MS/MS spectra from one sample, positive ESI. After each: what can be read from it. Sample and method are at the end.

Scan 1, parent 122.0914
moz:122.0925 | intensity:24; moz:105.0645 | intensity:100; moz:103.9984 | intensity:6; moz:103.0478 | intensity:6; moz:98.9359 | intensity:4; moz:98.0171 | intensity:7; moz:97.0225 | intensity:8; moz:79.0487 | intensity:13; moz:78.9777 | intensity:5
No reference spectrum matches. Formula: undetermined. Mass differences fit NH3 to 105.0645. Eluted at 0.5 min.

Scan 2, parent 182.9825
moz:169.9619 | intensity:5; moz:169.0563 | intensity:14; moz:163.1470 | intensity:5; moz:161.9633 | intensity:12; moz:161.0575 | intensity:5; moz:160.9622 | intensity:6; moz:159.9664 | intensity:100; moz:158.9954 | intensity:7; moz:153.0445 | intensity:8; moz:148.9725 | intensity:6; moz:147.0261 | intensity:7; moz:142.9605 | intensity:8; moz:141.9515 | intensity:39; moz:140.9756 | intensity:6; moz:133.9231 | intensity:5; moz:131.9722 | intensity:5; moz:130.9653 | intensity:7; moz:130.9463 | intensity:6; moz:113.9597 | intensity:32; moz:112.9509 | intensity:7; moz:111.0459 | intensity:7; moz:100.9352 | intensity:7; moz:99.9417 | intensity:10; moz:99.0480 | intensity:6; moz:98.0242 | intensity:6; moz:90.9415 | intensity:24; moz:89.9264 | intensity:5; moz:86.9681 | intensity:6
Reads as inorganic or metal-containing ion. Eluted at 0.9 min.

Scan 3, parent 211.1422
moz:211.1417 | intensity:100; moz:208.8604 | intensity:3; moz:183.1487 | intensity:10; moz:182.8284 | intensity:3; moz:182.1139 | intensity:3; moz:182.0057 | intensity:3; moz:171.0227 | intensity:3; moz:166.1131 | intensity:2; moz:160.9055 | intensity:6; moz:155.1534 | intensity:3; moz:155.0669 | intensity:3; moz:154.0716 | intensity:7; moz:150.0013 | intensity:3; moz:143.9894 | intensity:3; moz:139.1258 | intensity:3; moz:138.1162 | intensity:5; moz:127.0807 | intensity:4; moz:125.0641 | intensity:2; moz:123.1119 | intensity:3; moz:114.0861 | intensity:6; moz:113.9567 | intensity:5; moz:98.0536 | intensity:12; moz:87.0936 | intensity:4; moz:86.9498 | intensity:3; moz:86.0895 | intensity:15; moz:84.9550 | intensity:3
Tentative composition C11H19N2O2+. This scan alone may not settle the call. Eluted at 1.1 min.

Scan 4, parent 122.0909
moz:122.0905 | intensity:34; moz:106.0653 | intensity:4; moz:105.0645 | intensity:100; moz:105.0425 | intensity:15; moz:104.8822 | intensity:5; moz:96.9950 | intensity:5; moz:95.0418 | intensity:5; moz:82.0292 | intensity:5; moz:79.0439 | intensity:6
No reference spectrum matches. Formula: undetermined. Mass differences fit NH3 to 105.0645. Eluted at 1.7 min.

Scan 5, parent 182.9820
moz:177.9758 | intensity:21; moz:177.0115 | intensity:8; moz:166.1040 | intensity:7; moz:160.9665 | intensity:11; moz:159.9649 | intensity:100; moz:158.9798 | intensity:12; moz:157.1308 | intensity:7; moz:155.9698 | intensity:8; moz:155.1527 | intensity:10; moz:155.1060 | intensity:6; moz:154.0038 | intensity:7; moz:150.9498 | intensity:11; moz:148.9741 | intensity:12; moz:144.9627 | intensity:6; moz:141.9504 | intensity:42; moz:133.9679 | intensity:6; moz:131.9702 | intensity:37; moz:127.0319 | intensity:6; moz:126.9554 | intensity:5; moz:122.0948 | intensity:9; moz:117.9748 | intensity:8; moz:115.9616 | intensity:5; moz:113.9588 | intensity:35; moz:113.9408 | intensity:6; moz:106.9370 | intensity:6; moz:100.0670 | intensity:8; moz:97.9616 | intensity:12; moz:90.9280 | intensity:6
Reads as inorganic or metal-containing ion. This scan alone may not settle the call. Eluted at 1.8 min.

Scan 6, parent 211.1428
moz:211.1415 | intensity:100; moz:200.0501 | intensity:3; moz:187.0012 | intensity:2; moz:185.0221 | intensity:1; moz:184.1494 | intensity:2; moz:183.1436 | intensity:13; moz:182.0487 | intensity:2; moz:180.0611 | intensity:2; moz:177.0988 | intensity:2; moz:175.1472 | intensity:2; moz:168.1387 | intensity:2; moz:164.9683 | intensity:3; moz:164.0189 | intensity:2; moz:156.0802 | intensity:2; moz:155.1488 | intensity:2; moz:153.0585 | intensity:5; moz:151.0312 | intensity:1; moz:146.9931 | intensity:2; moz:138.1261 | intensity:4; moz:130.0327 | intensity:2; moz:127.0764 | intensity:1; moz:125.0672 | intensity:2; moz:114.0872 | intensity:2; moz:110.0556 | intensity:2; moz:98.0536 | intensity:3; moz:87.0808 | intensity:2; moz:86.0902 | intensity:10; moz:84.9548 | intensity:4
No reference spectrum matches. Formula: undetermined. Eluted at 2.2 min.

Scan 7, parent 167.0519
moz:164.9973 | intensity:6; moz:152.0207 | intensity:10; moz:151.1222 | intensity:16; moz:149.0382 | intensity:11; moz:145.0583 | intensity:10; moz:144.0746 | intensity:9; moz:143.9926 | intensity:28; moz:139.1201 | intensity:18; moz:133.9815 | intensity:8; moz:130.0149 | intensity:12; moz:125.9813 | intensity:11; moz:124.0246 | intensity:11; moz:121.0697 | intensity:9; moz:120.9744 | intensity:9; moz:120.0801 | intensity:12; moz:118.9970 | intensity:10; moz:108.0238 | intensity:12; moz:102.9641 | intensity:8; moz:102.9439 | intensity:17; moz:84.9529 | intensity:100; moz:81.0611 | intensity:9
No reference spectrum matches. Formula: undetermined. Eluted at 2.6 min.

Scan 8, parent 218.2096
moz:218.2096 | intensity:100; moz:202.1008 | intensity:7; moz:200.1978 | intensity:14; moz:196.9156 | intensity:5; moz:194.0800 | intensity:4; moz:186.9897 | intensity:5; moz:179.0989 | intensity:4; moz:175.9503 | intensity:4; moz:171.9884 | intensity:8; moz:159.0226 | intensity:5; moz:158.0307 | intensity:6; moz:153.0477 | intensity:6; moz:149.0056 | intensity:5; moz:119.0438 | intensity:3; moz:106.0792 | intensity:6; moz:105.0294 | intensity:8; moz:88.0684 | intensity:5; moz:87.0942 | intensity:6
Tentative composition C12H28NO2+. This scan alone may not settle the call. Eluted at 2.7 min.

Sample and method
Species named by the depositors: Homo sapiens
Instrument: maXis
Method: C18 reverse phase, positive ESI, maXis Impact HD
Extract: SPE, 100% methanol elution
Material: culture supernatant
Medium: tryptic soy broth
Strain: Helicobacter pullorum MIT 98-5489
Setting: aerobic
Data set: HMP cultures full set
Accession: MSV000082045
